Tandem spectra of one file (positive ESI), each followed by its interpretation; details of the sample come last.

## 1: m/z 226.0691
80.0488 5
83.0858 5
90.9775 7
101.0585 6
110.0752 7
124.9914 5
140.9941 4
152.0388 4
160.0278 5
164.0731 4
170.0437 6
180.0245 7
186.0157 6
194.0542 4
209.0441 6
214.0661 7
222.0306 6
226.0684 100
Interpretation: The ion is C8H13NNaO5+. Another ion of the same compound would help confirm this. Retention time: 0.5 min.

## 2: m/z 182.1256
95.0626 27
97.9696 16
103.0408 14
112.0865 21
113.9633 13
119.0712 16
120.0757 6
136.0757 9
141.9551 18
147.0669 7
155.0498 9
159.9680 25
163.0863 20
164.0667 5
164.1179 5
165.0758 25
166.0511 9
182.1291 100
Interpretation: Fragments with one fitting formula: 112.0865 C5H10N3+. Retention time: 0.5 min.

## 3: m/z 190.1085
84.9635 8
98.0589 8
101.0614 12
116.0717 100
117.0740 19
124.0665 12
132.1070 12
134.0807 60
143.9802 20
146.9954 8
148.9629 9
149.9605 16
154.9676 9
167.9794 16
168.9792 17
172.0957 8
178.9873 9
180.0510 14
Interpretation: Fragments with one fitting formula: 134.0807 C5H12NO3+, 116.0717 C5H10NO2+. Retention time: 2.0 min.

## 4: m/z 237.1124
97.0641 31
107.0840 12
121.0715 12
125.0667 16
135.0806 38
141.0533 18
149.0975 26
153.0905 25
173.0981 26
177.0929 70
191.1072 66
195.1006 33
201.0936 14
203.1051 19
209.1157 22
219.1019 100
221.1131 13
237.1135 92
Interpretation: The ion is C13H17O4+. Retention time: 2.1 min.

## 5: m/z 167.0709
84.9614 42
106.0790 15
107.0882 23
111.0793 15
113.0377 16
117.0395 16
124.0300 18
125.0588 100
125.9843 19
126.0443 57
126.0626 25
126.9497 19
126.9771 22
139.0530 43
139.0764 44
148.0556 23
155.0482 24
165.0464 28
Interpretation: Best ion formula, uncertain: C9H11O3+. Another ion of the same compound would help confirm this. Some main peaks are unassigned, so the spectrum may be mixed. Retention time: 2.2 min.

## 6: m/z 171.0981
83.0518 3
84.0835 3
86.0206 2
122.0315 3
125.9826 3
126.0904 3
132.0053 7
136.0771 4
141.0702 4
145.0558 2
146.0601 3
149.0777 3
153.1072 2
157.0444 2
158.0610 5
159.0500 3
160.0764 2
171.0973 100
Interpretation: Unknown. Retention time: 2.3 min.

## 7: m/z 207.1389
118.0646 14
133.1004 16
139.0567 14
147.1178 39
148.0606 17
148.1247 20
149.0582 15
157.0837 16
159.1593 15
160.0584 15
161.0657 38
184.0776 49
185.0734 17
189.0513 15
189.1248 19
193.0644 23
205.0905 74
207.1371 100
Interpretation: Mass differences fit C2H4O2 to 147.1178. Fragments with one fitting formula: 147.1178 C11H15+. Retention time: 2.5 min.

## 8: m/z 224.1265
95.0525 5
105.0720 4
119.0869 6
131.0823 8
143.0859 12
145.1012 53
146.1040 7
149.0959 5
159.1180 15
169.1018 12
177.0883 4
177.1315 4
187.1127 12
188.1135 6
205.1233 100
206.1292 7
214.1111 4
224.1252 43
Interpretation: Fragments with one fitting formula: 145.1012 C11H13+. Retention time: 2.8 min.

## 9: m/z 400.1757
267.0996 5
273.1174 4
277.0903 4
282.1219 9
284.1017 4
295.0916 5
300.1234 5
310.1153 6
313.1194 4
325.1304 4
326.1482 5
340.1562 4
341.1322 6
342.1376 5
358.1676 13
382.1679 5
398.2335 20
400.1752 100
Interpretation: Best ion formula, uncertain: C22H26NO6+. Retention time: 3.5 min.

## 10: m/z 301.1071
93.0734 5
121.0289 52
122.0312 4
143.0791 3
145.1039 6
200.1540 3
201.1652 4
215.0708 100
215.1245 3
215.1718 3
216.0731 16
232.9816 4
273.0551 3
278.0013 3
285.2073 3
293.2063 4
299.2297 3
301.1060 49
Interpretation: Candidate ion formulas, none certain: C17H17O5+ 0.38. Retention time: 4.1 min.

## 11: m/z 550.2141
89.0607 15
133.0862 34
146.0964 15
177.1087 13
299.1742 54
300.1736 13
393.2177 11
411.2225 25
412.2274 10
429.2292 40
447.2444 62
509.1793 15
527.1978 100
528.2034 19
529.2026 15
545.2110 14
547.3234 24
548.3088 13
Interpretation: Fragments with one fitting formula: 146.0964 C10H12N+, 133.0862 C6H13O3+, 89.0607 C4H9O2+. Often a marker: 133.0862 (polyethylene glycol unit); isomers are possible. Retention time: 4.1 min.

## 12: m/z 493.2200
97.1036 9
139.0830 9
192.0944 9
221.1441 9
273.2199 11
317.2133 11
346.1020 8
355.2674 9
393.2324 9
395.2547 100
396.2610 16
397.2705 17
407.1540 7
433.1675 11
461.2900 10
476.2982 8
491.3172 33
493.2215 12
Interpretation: No confident match or formula. Retention time: 4.1 min.

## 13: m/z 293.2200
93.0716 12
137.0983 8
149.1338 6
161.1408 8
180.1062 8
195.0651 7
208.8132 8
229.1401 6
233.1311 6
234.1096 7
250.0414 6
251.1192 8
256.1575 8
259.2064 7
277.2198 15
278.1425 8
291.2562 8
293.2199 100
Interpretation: Best ion formula, uncertain: C15H30N2NaO2+. Another ion of the same compound would help confirm this. Retention time: 4.1 min.

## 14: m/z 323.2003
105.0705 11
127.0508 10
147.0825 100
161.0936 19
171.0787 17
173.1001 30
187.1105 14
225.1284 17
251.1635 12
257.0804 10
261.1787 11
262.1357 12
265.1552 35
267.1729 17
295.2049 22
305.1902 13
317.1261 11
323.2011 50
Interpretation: The ion is C22H27O2+. This scan alone may not settle the call. Some main peaks are unassigned, so the spectrum may be mixed. Retention time: 4.2 min.

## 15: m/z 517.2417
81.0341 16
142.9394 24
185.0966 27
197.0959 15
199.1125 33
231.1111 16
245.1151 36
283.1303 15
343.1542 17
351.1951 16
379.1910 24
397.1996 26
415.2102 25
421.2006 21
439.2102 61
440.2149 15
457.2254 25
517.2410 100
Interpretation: Fragments with one fitting formula: 81.0341 C5H5O+. Candidate ion formulas, none certain: C27H32F3N4O3+ 0.33. Retention time: 4.3 min.

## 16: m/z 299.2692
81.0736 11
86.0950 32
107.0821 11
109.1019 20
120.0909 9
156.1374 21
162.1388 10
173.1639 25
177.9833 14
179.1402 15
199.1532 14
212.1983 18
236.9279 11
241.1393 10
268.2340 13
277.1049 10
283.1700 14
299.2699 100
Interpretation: The ion is C17H35N2O2+. This scan alone may not settle the call. Retention time: 4.6 min.

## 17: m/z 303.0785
121.0667 2
153.0712 4
154.0732 2
164.0621 2
181.0653 18 C13H9O+
182.0731 25 C13H10O+•
183.0763 4
217.0417 100 C13H10ClO+ (C4H6O2 lost)
218.0450 17
219.0376 23
301.2162 3
303.0773 7 precursor
Interpretation: Best ion formula, uncertain: C17H16ClO3+. Confidence 0.77. Retention time: 4.6 min.
Possible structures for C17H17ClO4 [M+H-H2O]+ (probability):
- Fenirofibrate, CC(C)(Oc1ccc(C(O)c2ccc(Cl)cc2)cc1)C(=O)O 0.30
- none of these 0.70

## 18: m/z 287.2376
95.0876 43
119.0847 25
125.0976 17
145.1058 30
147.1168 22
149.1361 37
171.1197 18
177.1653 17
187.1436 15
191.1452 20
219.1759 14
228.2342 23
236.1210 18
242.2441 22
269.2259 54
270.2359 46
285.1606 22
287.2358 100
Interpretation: Mass differences fit C5H8 to 219.1759. Fragments with one fitting formula: 147.1168 C11H15+. Retention time: 4.8 min.

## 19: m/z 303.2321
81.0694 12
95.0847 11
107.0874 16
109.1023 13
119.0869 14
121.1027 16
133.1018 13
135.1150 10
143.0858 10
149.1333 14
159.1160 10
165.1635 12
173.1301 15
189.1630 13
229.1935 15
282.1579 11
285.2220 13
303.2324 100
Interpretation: The ion is C20H31O2+. Retention time: 5.0 min.

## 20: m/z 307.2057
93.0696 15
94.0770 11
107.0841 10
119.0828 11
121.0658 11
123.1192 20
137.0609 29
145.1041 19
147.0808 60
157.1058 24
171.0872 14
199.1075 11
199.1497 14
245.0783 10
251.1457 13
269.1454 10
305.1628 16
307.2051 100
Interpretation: Best ion formula, uncertain: C22H27O+. Retention time: 5.0 min.

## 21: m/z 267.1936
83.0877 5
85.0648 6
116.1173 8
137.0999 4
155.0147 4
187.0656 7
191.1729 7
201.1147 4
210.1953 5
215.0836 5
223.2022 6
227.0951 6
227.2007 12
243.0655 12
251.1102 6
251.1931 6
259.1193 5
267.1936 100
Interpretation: The ion is C14H28NaO3+. Another ion of the same compound would help confirm this. Retention time: 5.3 min.

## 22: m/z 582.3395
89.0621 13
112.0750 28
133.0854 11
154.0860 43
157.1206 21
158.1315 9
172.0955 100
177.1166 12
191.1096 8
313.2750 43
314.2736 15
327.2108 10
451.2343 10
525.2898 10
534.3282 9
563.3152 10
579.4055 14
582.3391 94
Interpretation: The ion is C27H53NO10P+. This scan alone may not settle the call. Retention time: 6.0 min.

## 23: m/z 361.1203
121.0281 19 C7H5O2+
122.0338 2
138.9954 46 C7H4ClO+
139.9983 3
140.9917 8
233.0372 100 C13H10ClO2+
234.0393 15
235.0345 30
283.2653 2
361.1198 59 precursor
Interpretation: Likely Fenofibrate, CC(C)OC(=O)C(C)(C)Oc1ccc(C(=O)c2ccc(Cl)cc2)cc1 (C20H21ClO4, [M+H]+). Class: Benzene and substituted derivatives. Confidence 0.86. Retention time: 6.5 min.
Possible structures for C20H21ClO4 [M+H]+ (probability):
- Fenofibrate, CC(C)OC(=O)C(C)(C)Oc1ccc(C(=O)c2ccc(Cl)cc2)cc1 0.86
- propyl 2-[4-(4-chlorobenzoyl)phenoxy]-2-methylpropanoate, CCCOC(=O)C(C)(C)Oc1ccc(C(=O)c2ccc(Cl)cc2)cc1 0.06
- none of these 0.08

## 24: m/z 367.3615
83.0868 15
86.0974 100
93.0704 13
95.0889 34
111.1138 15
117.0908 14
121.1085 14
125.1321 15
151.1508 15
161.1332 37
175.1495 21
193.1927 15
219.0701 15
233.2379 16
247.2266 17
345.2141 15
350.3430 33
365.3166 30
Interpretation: Fragments with one fitting formula: 161.1332 C12H17+, 125.1321 C9H17+, 93.0704 C7H9+, 86.0974 C5H12N+. Often a marker: 86.0974 (leucine or isoleucine immonium); isomers are possible. Retention time: 7.0 min.

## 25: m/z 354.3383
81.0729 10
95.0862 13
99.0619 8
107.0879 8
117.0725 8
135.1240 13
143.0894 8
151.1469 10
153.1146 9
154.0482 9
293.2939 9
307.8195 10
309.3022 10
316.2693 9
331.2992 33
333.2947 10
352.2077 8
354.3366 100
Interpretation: Best ion formula, uncertain: C22H44NO2+. This scan alone may not settle the call. Retention time: 7.5 min.

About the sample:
Species: Homo sapiens
MS platform: maXis impact HD
Extract: 90% ethanol-water
Method: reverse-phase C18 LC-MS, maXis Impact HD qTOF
Material: stool (fecal swab)
Project: American Gut Phase 1 - Metabolomics
Tags: human, stool, fecal, metabolome
